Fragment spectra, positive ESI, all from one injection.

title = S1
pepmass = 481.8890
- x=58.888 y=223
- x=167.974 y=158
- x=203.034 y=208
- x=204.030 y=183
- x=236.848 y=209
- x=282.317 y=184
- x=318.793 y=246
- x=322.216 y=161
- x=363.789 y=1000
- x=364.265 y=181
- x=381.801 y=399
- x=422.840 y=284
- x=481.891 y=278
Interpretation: Likely inorganic or metal-containing ion. The spectrum may be mixed. Retention 1368 s. Collision energy 21.

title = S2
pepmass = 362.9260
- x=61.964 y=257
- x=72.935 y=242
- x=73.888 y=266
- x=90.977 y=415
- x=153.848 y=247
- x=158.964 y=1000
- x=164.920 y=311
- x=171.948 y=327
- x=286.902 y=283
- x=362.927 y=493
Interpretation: Likely inorganic or metal-containing ion. Retention 1369 s. Collision energy 21.

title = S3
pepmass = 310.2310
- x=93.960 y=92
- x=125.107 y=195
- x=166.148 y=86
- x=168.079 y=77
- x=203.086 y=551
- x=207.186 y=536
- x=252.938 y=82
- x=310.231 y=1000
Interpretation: Ion formula probably C17H32N3S+. This scan alone may not settle the call. Retention 1369 s. Collision energy 21.

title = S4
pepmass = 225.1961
- x=52.965 y=12
- x=97.915 y=12
- x=100.112 y=46 (C6H14N+)
- x=102.128 y=33 (C6H16N+)
- x=102.958 y=11
- x=112.891 y=13
- x=154.159 y=11 (C10H20N+)
- x=225.196 y=1000 (C13H25N2O+ precursor)
Interpretation: Tentatively Dicyclohexylurea, O=C(NC1CCCCC1)NC1CCCCC1 (C13H24N2O, [M+H]+). Retention 1370 s. Collision energy 21.
Structure candidates for C13H24N2O [M+H]+, most likely first: 0.52 Dicyclohexylurea, O=C(NC1CCCCC1)NC1CCCCC1; 0.48 not listed

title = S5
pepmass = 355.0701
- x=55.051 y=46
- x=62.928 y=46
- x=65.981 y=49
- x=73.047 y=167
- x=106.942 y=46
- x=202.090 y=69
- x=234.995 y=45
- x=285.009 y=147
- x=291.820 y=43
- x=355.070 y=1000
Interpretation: Likely siloxane background ion. This scan alone may not settle the call. Retention 1368 s. Collision energy 21.

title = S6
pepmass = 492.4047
- x=85.101 y=79 (C6H13+)
- x=102.128 y=1000 (C6H16N+)
- x=103.957 y=42
- x=174.988 y=52
- x=259.178 y=49
- x=273.708 y=44
- x=346.928 y=42
- x=357.973 y=43
- x=452.807 y=41
- x=492.405 y=68 (C30H54NO4+ precursor)
Interpretation: Tentatively CCCCCCNC(=O)CCC(C)C1CCC2C3C(O)CC4CC(O)CCC4(C)C3CC(O)C12C or a related isomer (C30H53NO4, [M+H]+). This scan alone may not settle the call. Retention 1369 s. Collision energy 21.
Structure candidates for C30H53NO4 [M+H]+, most likely first: 0.30 CCCCCCNC(=O)CCC(C)C1CCC2C3C(O)CC4CC(O)CCC4(C)C3CC(O)C12C; 0.03 CCCCCCNC(=O)CCC(C)C1CCC2C3C(O)C(O)C4CC(O)CCC4(C)C3CCC12C (in silico); 0.67 not listed

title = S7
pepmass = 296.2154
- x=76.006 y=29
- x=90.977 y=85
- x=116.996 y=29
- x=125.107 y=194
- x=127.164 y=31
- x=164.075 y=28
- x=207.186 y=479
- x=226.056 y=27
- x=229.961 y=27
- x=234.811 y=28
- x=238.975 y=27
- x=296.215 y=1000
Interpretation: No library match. Formula candidates: C16H30N3S+ (47% of fragment height). Retention 1367 s. Collision energy 21.

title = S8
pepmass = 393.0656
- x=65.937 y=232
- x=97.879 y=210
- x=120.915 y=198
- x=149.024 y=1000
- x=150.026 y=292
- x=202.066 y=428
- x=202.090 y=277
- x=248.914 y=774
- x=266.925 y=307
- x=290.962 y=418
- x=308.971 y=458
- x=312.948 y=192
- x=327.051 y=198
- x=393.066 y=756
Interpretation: Likely inorganic or metal-containing ion. The spectrum may be mixed. Retention 1369 s. Collision energy 21.

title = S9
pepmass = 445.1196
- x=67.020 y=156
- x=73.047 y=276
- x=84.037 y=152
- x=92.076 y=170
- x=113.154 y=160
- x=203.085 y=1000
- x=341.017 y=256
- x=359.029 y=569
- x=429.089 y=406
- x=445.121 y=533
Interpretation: Likely siloxane background ion. Retention 1369 s. Collision energy 21.

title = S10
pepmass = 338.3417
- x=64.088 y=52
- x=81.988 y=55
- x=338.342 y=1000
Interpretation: Ion formula probably C22H44NO+. This scan alone may not settle the call. Retention 1368 s. Collision energy 21.

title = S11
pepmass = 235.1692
- x=57.070 y=12 (C4H9+)
- x=83.928 y=13
- x=179.107 y=20 (C11H15O2+)
- x=195.999 y=11
- x=235.169 y=1000 (C15H23O2+ precursor)
Interpretation: C15H23O2+; most likely C15H22O2 as [M+H]+. No structure assigned. Retention 1368 s. Collision energy 21.
Structure candidates for C15H22O2 [M+H]+, most likely first: 0.26 3,5-Di-tert-butylsalicylaldehyde, CC(C)(C)c1cc(C=O)c(O)c(C(C)(C)C)c1; 0.14 3,5-Ditert-butyl-4-hydroxybenzaldehyde, CC(C)(C)c1cc(C=O)cc(C(C)(C)C)c1O; 0.06 butan-2-yl 4-tert-butylbenzoate, CCC(C)OC(=O)c1ccc(C(C)(C)C)cc1; 0.54 not listed

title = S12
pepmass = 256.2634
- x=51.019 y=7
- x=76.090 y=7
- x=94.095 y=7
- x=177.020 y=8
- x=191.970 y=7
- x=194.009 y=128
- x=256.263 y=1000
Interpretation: Ion formula probably C16H34NO+. This ion alone may not settle the call. Retention 1369 s. Collision energy 21.

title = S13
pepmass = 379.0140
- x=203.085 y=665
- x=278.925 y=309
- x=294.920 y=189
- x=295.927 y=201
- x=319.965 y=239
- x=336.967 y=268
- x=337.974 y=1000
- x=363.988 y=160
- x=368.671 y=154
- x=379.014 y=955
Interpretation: Likely inorganic or metal-containing ion. Retention 1368 s. Collision energy 21.

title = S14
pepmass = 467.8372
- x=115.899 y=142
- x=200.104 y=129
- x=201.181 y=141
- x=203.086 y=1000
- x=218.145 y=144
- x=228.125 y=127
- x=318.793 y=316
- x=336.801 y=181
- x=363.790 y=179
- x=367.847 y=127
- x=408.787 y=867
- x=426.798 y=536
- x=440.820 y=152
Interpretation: Likely inorganic or metal-containing ion. Retention 1367 s. Collision energy 21.

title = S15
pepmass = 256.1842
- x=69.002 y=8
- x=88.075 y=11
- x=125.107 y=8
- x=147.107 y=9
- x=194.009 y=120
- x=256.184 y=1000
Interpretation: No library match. No formula scored well. The spectrum may be mixed. Retention 1368 s. Collision energy 21.

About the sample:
Sample origin: Homo sapiens; human cytomegalovirus
Acquired on: Thermo Orbitrap Exploris 240
This injection: treatment: HCMV infection with vehicle (water); strain: primary human foreskin fibroblasts (HFF); method: positive mode, reversed phase C18; material: cultured primary fibroblast cells; time: 72 hours post infection; dna synthesis inhibtor: H20 Time
Data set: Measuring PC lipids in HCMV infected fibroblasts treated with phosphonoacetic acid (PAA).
